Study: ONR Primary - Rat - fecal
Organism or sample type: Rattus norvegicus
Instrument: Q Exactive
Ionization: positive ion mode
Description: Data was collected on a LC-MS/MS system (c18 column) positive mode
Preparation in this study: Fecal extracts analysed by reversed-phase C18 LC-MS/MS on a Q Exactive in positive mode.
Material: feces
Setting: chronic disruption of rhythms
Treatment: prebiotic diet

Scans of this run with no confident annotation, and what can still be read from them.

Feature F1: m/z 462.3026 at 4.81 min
462.3062:220[precursor] 444.2938:237[C27H42NO2S+ (H2O lost)] 426.2835:202[C27H40NOS+ (2 H2O lost)] 353.2491:67[C24H33O2+ (C3H11NOS lost)] 335.2377:364[C24H31O+ (C3H13NO2S lost)] 317.2276:208[C24H29+ (C3H15NO3S lost)] 241.1595:40[C17H21O+] 235.1471:55 227.1431:124[C16H19O+] 211.1477:42[C16H19+] 209.1331:137[C16H17+] 199.1492:56[C15H19+] 157.1006:33 147.0799:34 121.1014:31 106.1398:34 95.0859:53[C7H11+] 92.0529:240[C3H10NS+] 81.0704:36 75.0266:999[C3H7S+]
ID: Tentatively CSCCNC(=O)CCC(C)C1CCC2C3C(=O)CC4CC(O)CCC4(C)C3CC(O)C12C (C27H45NO4S, [M+H-H2O]+).
Possible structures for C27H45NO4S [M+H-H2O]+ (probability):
- CSCCNC(=O)CCC(C)C1CCC2C3C(=O)CC4CC(O)CCC4(C)C3CC(O)C12C: 0.58
- something else: 0.42

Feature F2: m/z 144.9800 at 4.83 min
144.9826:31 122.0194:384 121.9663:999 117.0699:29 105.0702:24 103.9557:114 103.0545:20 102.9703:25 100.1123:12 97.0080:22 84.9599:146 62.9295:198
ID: Likely inorganic or metal-containing ion.

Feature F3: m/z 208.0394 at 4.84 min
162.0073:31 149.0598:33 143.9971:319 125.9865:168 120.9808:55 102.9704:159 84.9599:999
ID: Probably not a sample metabolite as such: calcium adduct ion, CaC7H10N3O2+.

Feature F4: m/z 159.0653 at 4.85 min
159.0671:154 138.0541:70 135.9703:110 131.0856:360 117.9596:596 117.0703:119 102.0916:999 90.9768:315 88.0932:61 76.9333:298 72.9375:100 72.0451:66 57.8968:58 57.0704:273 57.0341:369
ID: Ion formula probably C7H11O4+. The call may need more than this one scan.

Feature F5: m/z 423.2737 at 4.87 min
406.2673:128 405.2643:770[C24H37O5+ (H2O lost)] 369.2424:82[C24H33O3+ (3 H2O lost)] 351.2332:151[C24H31O2+ (H8O4 lost)] 341.2486:244[C23H33O2+ (CH6O4 lost)] 323.2387:99 294.1899:92 293.1868:107 199.1484:77[C15H19+] 180.1022:198 169.1052:81 168.1022:351 159.1174:102[C12H15+] 157.1014:58[C12H13+] 149.1328:72[C11H17+] 147.1168:88[C11H15+] 145.1015:126[C11H13+] 135.1169:75[C10H15+] 133.1019:99[C10H13+] 131.0689:190 130.0654:999 121.1017:92[C9H13+] 109.1012:86[C8H13+] 107.0857:128[C8H11+] 105.0699:91[C8H9+] 95.0857:189[C7H11+] 93.0700:169[C7H9+] 81.0702:123[C6H9+]
ID: Likely formula C24H38O6 ([M+H]+, ion C24H39O6+). A better scan would help confirm this.

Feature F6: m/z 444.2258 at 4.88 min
444.2266:994[precursor] 427.2825:27 399.2934:27 327.1681:225[C17H24N2NaO3+ (C8H7N lost)] 319.1422:36 316.1730:38 315.1679:523[C16H24N2NaO3+ (C9H7N lost)] 254.1987:22 203.0875:84 202.0841:999[C10H13NNaO2+] 190.0839:34 179.8378:19 161.1332:23 159.1170:30 149.0959:38 148.0735:392[C7H11NNaO+] 147.1171:25 131.0858:23 130.0656:213[C9H8N+] 127.0756:21 123.1171:26 121.1011:23 109.1012:41[C8H13+] 107.0859:29 95.0857:30 93.0702:19 81.0702:43[C6H9+] 69.0704:32
ID: Ion formula probably C25H31N3NaO3+.

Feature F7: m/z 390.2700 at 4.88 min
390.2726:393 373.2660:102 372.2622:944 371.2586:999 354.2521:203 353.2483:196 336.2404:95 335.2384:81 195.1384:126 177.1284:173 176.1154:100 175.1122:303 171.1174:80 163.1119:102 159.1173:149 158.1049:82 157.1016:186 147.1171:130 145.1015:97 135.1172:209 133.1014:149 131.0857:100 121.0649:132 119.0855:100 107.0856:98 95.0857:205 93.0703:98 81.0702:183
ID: Low-mass fragments fit 171.1174 C13H15+, 163.1119 C11H15O+, 159.1173 C12H15+, 157.1016 C12H13+, 147.1171 C11H15+, 145.1015 C11H13+, 135.1172 C10H15+, 133.1014 C10H13+, 131.0857 C10H11+, 121.0649 C8H9O+, 119.0855 C9H11+, 107.0856 C8H11+, 95.0857 C7H11+, 93.0703 C7H9+, 81.0702 C6H9+. Formula: undetermined. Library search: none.

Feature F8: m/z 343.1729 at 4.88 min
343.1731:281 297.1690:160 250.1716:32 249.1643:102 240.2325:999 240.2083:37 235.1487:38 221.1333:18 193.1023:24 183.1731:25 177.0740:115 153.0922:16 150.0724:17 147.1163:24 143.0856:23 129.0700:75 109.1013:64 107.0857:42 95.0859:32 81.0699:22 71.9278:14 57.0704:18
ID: Low-mass fragments fit 129.0700 C10H9+, 109.1013 C8H13+. Formula: undetermined. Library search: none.

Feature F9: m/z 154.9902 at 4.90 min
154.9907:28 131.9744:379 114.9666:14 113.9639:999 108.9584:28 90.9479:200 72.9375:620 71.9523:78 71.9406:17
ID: Likely inorganic or metal-containing ion.

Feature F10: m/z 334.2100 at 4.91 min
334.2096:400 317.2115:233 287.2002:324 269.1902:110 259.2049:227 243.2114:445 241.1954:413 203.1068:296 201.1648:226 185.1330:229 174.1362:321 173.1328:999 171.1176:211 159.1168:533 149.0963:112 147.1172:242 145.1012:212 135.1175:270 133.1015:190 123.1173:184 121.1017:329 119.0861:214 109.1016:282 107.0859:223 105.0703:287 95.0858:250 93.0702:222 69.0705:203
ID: Low-mass fragments fit 149.0963 C10H13O+, 147.1172 C11H15+, 135.1175 C10H15+, 133.1015 C10H13+, 123.1173 C9H15+, 121.1017 C9H13+, 119.0861 C9H11+, 109.1016 C8H13+, 107.0859 C8H11+, 105.0703 C8H9+, 95.0858 C7H11+, 93.0702 C7H9+, 69.0705 C5H9+. Formula: undetermined. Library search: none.

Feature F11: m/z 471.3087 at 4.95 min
471.3090:999[precursor] 453.2976:40[C27H42NaO4+ (H2O lost)] 431.2767:241[C24H40NaO5+ (C3H4 lost)] 302.3083:24 251.7668:28 149.0971:30[C10H13O+] 145.1010:27[C11H13+] 135.1166:33[C10H15+] 109.1014:42[C8H13+] 107.0860:31[C8H11+] 91.9146:23 81.0703:43[C6H9+] 69.0705:23[C5H9+]
ID: Ion formula probably C27H44NaO5+.

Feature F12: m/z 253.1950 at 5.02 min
253.1954:999[precursor] 198.0583:113 197.1328:237[C15H17+ (C4H8 lost)] 170.9770:61 163.0366:58 159.1162:61[C12H15+ (C7H10 lost)] 143.0859:79[C11H11+ (C8H14 lost)] 135.1177:60[C10H15+ (C9H10 lost)] 131.9761:73 123.1170:66[C9H15+ (C10H10 lost)] 86.0852:61 81.0700:75[C6H9+ (C13H16 lost)] 57.0705:50[C4H9+ (C15H16 lost)]
ID: Ion formula probably C19H25+.

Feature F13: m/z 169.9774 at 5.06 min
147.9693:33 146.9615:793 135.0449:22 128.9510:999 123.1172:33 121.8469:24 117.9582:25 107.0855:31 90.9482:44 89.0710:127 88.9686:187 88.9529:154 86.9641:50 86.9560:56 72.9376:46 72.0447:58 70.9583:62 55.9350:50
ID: Likely inorganic or metal-containing ion.

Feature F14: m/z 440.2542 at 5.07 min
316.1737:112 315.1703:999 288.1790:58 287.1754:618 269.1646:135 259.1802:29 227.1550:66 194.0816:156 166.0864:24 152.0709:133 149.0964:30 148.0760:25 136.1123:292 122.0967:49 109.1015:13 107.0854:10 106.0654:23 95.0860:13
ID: Tentative formulas, best first: C25H34N3O4+ (score 0.89, explains 90%). Top candidate: [M+H]+ of C25H33N3O4. Assuming C25H34N3O4+: assigned ions: 315.1703 C18H23N2O3+, 287.1754 C17H23N2O2+, 269.1646 C17H21N2O+, 227.1550 C15H19N2+, 194.0816 C10H12NO3+, 152.0709 C8H10NO2+, 136.1123 C9H14N+, 122.0967 C8H12N+. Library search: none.

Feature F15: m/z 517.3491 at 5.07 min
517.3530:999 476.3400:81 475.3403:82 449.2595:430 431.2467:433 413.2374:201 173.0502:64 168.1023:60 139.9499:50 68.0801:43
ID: Ion formula probably C29H50NaO6+. A better scan would help confirm this. Some main peaks are unassigned, so the spectrum may be mixed.

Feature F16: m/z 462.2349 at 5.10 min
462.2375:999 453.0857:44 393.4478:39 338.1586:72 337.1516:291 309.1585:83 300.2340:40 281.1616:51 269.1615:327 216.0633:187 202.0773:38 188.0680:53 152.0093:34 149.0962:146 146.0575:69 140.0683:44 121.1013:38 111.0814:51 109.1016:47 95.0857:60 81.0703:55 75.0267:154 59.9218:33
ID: Low-mass fragments fit 149.0962 C10H13O+, 121.1013 C9H13+, 109.1016 C8H13+, 95.0857 C7H11+, 81.0703 C6H9+. Formula: undetermined. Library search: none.

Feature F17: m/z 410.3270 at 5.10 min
358.2823:132 357.2799:999[C24H37O2+ (2 H2O + NH3 lost)] 339.2691:101[C24H35O+ (H9NO3 lost)] 321.2585:134[C24H33+ (H11NO4 lost)] 266.3058:96 223.1494:77[C17H19+ (C7H25NO4 lost)] 215.1799:91[C16H23+ (C8H21NO4 lost)] 201.1642:118[C15H21+] 195.1373:110[C12H19O2+] 175.1483:118[C13H19+] 175.1113:112[C12H15O+] 173.0964:131[C12H13O+] 161.1329:316[C12H17+] 159.1171:273[C12H15+] 149.1326:154[C11H17+] 149.0961:92[C10H13O+] 147.1170:397[C11H15+] 145.1018:158[C11H13+] 135.1170:502[C10H15+] 121.1013:379[C9H13+] 119.0856:110[C9H11+] 109.1015:316[C8H13+] 107.0857:160[C8H11+] 105.0700:89[C8H9+] 95.0856:274[C7H11+] 93.0696:103[C7H9+] 81.0700:331[C6H9+] 67.0548:79[C5H7+]
ID: Likely Deoxycholic acid, CC(CCC(=O)O)C1CCC2C3CCC4CC(O)CCC4(C)C3CC(O)C12C or a close isomer (C24H40O4, [M+NH4]+). Likely class: Steroids and steroid derivatives.
Possible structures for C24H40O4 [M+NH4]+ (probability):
- Deoxycholic acid, CC(CCC(=O)O)C1CCC2C3CCC4CC(O)CCC4(C)C3CC(O)C12C: 0.19
- Hyodeoxycholic acid, CC(CCC(=O)O)C1CCC2C3CC(O)C4CC(O)CCC4(C)C3CCC12C: 0.08
- ChenoDeoxyCholic acid, CC(CCC(=O)O)C1CCC2C3C(O)CC4CC(O)CCC4(C)C3CCC12C: 0.08
- CC(CCC(=O)O)C1CCC2C3CCC4CC(O)CCC4(C)C3C(O)CC12C: 0.04
- 11beta,12beta-Dihydroxy-5beta-cholan-24-oic Acid, CC(CCC(=O)O)C1CCC2C3CCC4CCCCC4(C)C3C(O)C(O)C12C: 0.04
- something else: 0.57

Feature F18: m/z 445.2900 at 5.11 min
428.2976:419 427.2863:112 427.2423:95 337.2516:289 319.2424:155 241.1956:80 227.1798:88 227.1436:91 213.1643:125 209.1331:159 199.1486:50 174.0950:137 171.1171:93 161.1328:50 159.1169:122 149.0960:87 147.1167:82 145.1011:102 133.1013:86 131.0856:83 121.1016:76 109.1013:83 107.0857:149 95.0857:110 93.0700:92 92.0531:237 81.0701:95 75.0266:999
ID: Low-mass fragments fit 171.1171 C13H15+, 161.1328 C12H17+, 159.1169 C12H15+, 149.0960 C10H13O+, 147.1167 C11H15+, 145.1011 C11H13+, 133.1013 C10H13+, 131.0856 C10H11+, 121.1016 C9H13+, 109.1013 C8H13+, 107.0857 C8H11+, 95.0857 C7H11+, 93.0700 C7H9+, 81.0701 C6H9+. Formula: undetermined. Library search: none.

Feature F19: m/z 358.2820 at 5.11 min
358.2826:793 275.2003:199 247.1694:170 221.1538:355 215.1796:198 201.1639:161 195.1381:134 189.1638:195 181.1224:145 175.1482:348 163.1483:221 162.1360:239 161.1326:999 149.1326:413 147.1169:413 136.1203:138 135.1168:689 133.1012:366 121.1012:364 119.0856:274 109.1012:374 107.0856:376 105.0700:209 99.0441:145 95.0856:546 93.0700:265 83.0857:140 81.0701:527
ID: Low-mass fragments fit 163.1483 C12H19+, 161.1326 C12H17+, 149.1326 C11H17+, 147.1169 C11H15+, 135.1168 C10H15+, 133.1012 C10H13+, 121.1012 C9H13+, 119.0856 C9H11+, 109.1012 C8H13+, 107.0856 C8H11+, 105.0700 C8H9+, 99.0441 C5H7O2+, 95.0856 C7H11+, 93.0700 C7H9+, 83.0857 C6H11+, 81.0701 C6H9+. Formula: undetermined. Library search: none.
